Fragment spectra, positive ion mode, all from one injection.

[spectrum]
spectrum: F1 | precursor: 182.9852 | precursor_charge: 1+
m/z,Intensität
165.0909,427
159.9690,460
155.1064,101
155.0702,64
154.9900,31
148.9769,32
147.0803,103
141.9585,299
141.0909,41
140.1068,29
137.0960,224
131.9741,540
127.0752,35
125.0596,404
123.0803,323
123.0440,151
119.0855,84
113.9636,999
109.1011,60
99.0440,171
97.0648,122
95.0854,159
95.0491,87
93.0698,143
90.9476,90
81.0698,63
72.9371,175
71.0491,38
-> Reads as iron adduct ion (FeC5H7N2O2+). Eluted at 1.4 min.

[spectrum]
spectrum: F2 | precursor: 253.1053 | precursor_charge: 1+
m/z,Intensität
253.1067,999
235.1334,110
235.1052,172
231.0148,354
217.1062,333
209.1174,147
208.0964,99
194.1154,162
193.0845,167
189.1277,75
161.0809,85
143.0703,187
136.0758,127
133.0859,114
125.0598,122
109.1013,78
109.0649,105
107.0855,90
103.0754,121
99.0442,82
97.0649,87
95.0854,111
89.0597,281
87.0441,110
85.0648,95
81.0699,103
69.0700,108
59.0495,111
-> Tentative composition C13H17O5+. Eluted at 1.4 min.
Peak assignments: 59.0495 = C3H7O+ | 69.0700 = C5H9+ | 81.0699 = C6H9+ | 85.0648 = C5H9O+ | 87.0441 = C4H7O2+ | 89.0597 = C4H9O2+ | 95.0854 = C7H11+ | 97.0649 = C6H9O+ | 99.0442 = C5H7O2+ | 103.0754 = C5H11O2+ | 107.0855 = C8H11+ | 109.0649 = C7H9O+ | 109.1013 = C8H13+ | 125.0598 = C7H9O2+ | 133.0859 = C6H13O3+ | 143.0703 = C7H11O3+ | 161.0809 = C7H13O4+ (C6H4O lost) | 209.1174 = C12H17O3+ (CO2 lost) | 253.1067 = precursor

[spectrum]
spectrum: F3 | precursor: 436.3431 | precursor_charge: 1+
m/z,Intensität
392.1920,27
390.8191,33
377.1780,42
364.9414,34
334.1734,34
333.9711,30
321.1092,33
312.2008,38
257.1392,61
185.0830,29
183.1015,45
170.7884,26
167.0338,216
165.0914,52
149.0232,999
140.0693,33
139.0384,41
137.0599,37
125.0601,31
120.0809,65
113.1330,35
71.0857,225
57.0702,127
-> Likely formula C26H42O4 ([M+NH4]+, ion C26H46NO4+). Likely class: Benzene and substituted derivatives. Eluted at 1.3 min.
Ranked candidates for C26H42O4 [M+NH4]+: 0.11 Dinonyl phthalate, CCCCCCCCCOC(=O)c1ccccc1C(=O)OCCCCCCCCC | 0.05 Octyl decyl phthalate, CCCCCCCCCCOC(=O)c1ccccc1C(=O)OCCCCCCCC | 0.04 1-O-heptyl 2-O-undecyl benzene-1,2-dicarboxylate, CCCCCCCCCCCOC(=O)c1ccccc1C(=O)OCCCCCCC | 0.03 bis(2-ethylheptyl) benzene-1,2-dicarboxylate, CCCCCC(CC)COC(=O)c1ccccc1C(=O)OCC(CC)CCCCC | 0.77 not listed
Peak assignments: 57.0702 = C4H9+ | 71.0857 = C5H11+ | 139.0384 = C7H7O3+ | 149.0232 = C8H5O3+ | 165.0914 = C10H13O2+ | 167.0338 = C8H7O4+ | 183.1015 = C10H15O3+

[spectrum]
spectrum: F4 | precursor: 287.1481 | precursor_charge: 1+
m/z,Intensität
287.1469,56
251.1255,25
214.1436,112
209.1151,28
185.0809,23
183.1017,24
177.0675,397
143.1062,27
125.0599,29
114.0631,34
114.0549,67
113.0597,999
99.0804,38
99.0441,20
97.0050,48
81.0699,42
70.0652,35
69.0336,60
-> Tentative composition C14H23O6+. This scan alone may not settle the call. Eluted at 1.3 min.
Ranked candidates for C14H22O6 [M+H]+: 0.33 C=C(C)C(=O)OCCOCCOCCOC(=O)C(=C)C | 0.67 not listed
Peak assignments: 69.0336 = C4H5O+ | 81.0699 = C6H9+ | 113.0597 = C6H9O2+ | 287.1469 = precursor

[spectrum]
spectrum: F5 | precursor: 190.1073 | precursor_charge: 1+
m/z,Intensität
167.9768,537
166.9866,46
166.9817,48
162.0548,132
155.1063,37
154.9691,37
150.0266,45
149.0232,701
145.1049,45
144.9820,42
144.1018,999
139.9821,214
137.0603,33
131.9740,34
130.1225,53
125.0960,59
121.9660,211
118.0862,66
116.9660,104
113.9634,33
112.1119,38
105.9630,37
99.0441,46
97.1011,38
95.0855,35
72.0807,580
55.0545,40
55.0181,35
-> The ion is C8H16NO4+. Some main peaks are unassigned, so the spectrum may be mixed. Eluted at 1.5 min.

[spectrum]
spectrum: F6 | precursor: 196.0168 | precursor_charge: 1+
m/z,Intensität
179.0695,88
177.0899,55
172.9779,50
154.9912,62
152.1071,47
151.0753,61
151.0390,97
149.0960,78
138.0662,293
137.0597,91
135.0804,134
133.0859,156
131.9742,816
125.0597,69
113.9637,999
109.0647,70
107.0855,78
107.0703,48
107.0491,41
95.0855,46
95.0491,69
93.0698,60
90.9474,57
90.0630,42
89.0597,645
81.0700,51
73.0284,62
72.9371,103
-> Reads as iron adduct ion (FeC6H10N3O+). Eluted at 1.3 min.

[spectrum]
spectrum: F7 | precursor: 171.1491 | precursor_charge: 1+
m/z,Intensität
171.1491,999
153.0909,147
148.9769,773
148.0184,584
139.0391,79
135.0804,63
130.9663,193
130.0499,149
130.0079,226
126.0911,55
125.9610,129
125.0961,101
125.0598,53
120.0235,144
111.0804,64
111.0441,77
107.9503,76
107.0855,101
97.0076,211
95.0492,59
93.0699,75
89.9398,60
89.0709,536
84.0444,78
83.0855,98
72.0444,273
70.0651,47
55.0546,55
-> The ion is C9H19N2O+. This scan alone may not settle the call. Some main peaks are unassigned, so the spectrum may be mixed. Eluted at 1.3 min.

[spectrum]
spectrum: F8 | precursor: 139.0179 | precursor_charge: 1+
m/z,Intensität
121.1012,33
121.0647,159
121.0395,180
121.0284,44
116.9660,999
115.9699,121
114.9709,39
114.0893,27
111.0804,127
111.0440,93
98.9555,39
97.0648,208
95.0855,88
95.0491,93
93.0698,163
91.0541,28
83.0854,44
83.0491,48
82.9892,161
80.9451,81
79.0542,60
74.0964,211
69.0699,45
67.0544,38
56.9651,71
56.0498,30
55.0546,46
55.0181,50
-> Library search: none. Formula: undetermined. Eluted at 1.4 min.

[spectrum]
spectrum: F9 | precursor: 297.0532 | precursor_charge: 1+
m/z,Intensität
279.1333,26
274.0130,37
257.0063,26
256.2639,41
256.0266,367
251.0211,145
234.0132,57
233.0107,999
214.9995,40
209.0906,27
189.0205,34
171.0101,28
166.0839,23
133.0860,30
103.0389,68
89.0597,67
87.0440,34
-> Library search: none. Formula: undetermined. Fragments with one fitting formula: 103.0389 C4H7O3+, 89.0597 C4H9O2+. Eluted at 1.3 min.

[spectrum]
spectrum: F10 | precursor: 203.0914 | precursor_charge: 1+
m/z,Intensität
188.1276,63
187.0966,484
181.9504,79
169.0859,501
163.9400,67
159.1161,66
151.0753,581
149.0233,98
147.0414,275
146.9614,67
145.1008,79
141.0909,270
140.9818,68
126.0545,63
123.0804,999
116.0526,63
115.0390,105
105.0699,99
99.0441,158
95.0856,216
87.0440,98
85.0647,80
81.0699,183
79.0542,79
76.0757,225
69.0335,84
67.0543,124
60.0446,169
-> The ion is C9H15O5+. This scan alone may not settle the call. Eluted at 1.3 min.

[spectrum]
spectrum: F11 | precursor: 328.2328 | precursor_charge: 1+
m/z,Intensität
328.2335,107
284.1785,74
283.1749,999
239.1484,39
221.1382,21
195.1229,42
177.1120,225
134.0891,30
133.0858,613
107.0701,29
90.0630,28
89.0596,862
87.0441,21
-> [M+NH4]+ of C14H30O7; best candidate, uncertain: CCOCCOCCOCCOCCOCCOCCO. Likely class: Organooxygen compounds. Eluted at 1.5 min.
Ranked candidates for C14H30O7 [M+NH4]+: 0.63 CCOCCOCCOCCOCCOCCOCCO | 0.37 not listed
Peak assignments: 89.0596 = C4H9O2+ | 133.0858 = C6H13O3+ | 177.1120 = C8H17O4+ | 195.1229 = C8H19O5+ | 283.1749 = C12H27O7+ (C2H7N lost) | 328.2335 = precursor

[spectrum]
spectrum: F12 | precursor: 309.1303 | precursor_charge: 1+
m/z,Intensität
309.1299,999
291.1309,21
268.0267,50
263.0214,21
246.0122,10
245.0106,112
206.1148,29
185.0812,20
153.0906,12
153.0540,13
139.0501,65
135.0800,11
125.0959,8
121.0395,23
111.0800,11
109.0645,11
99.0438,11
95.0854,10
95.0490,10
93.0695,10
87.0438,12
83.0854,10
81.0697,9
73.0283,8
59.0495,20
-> Tentative composition C14H22NaO6+. This ion alone may not settle the call. Eluted at 1.2 min.

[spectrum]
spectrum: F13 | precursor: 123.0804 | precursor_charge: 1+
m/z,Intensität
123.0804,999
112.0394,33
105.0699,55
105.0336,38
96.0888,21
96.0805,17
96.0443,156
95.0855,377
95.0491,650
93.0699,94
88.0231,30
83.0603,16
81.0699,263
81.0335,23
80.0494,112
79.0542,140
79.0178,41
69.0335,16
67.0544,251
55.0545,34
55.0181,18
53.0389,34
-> Likely formula C8H10O ([M+H]+, ion C8H11O+). Eluted at 1.3 min.
Peak assignments: 53.0389 = C4H5+ (C4H6O lost) | 55.0545 = C4H7+ (C4H4O lost) | 67.0544 = C5H7+ (C3H4O lost) | 79.0178 = C5H3O+ (C3H8 lost) | 79.0542 = C6H7+ (C2H4O lost) | 81.0699 = C6H9+ (C2H2O lost) | 93.0699 = C7H9+ (CH2O lost) | 95.0491 = C6H7O+ (C2H4 lost) | 95.0855 = C7H11+ (CO lost) | 105.0699 = C8H9+ (H2O lost) | 123.0804 = precursor

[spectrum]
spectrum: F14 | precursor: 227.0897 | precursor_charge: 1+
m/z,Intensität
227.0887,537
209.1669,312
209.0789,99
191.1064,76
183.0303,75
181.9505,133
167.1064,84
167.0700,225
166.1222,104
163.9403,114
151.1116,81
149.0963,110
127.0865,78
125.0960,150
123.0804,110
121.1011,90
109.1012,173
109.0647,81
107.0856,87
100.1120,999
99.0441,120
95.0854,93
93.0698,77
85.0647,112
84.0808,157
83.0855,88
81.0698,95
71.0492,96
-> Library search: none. Formula: undetermined. Fragments with one fitting formula: 151.1116 C10H15O+, 149.0963 C10H13O+, 125.0960 C8H13O+, 123.0804 C8H11O+, 121.1011 C9H13+, 109.1012 C8H13+, 109.0647 C7H9O+, 107.0856 C8H11+, 99.0441 C5H7O2+, 95.0854 C7H11+, 93.0698 C7H9+, 85.0647 C5H9O+, 84.0808 C5H10N+, 83.0855 C6H11+, 81.0698 C6H9+, 71.0492 C4H7O+. Eluted at 1.4 min.

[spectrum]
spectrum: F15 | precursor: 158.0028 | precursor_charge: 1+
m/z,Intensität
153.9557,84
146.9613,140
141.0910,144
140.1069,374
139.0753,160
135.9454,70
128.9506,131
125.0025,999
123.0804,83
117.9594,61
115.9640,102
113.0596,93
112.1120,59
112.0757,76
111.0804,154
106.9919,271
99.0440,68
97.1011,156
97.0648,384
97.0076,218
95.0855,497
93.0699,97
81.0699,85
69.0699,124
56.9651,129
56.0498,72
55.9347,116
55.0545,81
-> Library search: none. Formula: undetermined. Eluted at 1.4 min.

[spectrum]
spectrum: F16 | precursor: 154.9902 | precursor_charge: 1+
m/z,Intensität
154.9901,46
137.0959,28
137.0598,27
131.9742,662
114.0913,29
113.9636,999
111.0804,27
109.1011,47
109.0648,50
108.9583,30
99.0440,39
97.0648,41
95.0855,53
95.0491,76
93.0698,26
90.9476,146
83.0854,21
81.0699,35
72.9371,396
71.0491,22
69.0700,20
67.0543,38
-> Reads as inorganic or metal-containing ion. Eluted at 1.4 min.

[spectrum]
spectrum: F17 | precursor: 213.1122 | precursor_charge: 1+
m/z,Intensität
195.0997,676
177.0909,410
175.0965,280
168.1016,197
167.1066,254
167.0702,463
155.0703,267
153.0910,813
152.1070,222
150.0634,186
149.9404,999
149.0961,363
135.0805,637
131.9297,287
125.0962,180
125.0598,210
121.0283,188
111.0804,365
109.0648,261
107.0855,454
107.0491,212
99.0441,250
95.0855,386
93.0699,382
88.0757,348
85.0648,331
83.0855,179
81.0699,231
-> Likely formula C11H16O4 ([M+H]+, ion C11H17O4+). Eluted at 1.4 min.
Peak assignments: 81.0699 = C6H9+ | 83.0855 = C6H11+ | 85.0648 = C5H9O+ | 93.0699 = C7H9+ | 95.0855 = C7H11+ | 99.0441 = C5H7O2+ | 107.0491 = C7H7O+ | 107.0855 = C8H11+ | 109.0648 = C7H9O+ | 111.0804 = C7H11O+ | 125.0598 = C7H9O2+ (C4H8O2 lost) | 125.0962 = C8H13O+ (C3H4O3 lost) | 135.0805 = C9H11O+ (C2H6O3 lost) | 149.0961 = C10H13O+ (CH2O2 + H2O lost) | 153.0910 = C9H13O2+ (C2H4O2 lost) | 155.0703 = C8H11O3+ (C3H6O lost) | 167.0702 = C9H11O3+ (C2H6O lost) | 167.1066 = C10H15O2+ (CH2O2 lost) | 175.0965 = C8H15O4+ (C3H2 lost) | 177.0909 = C11H13O2+ (2 H2O lost)

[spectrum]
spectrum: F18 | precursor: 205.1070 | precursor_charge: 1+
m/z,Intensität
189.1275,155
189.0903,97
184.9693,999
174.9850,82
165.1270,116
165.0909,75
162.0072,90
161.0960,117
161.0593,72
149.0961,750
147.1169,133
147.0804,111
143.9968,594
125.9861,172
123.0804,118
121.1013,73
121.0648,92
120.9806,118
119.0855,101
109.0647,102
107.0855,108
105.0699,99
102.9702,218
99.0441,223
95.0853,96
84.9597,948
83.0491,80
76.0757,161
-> The ion is C9H17O5+. This scan alone may not settle the call. Some main peaks are unassigned, so the spectrum may be mixed. Eluted at 1.4 min.

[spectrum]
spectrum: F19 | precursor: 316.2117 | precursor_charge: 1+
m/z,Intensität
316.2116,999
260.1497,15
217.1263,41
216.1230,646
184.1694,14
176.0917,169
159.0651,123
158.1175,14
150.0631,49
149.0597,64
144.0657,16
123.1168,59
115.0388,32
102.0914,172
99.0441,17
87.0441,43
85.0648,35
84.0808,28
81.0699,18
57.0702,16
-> [M+H]+ of C16H29NO5; best candidate, uncertain: COC(=O)CCC(=O)OCCN1C(C)(C)CC(O)CC1(C)C. Eluted at 1.4 min.
Ranked candidates for C16H29NO5 [M+H]+: 0.64 COC(=O)CCC(=O)OCCN1C(C)(C)CC(O)CC1(C)C | 0.06 C=C(CC(=O)OC)OOCCN1C(C)(C)CC(O)CC1(C)C | 0.03 COC(=O)CCC(=O)OCCN1C(C)(C)CCC(O)C1(C)C | 0.27 not listed
Peak assignments: 84.0808 = C5H10N+ | 85.0648 = C5H9O+ | 87.0441 = C4H7O2+ | 102.0914 = C5H12NO+ | 115.0388 = C5H7O3+ | 123.1168 = C9H15+ | 149.0597 = C9H9O2+ | 159.0651 = C7H11O4+ | 176.0917 = C7H14NO4+ | 216.1230 = C10H18NO4+ | 316.2116 = precursor

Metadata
Source given for the study: built environment
Acquired on: Q Exactive
Preparation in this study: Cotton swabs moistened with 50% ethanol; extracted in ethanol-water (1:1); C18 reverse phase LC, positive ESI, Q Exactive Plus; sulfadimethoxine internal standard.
Run details: extract: 50% ethanol; setting: office building; surface location: stair_handrail; material: metal surface swab; method: C18 positive ESI Q Exactive Plus
Project: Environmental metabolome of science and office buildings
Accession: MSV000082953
